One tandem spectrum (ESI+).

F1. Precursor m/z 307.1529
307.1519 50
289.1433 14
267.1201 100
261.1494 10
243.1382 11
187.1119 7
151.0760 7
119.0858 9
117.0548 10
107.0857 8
The ion is C17H23O5+. Retention time: 6.8 min.

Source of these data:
Source given for the study: environmental samples
Mass spectrometer: Q Exactive
Preparation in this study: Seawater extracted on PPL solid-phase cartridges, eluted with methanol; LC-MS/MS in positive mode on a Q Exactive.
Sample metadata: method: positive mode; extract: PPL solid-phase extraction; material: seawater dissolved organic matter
Dataset: Marine DOM Hawaii K-Bay Survey
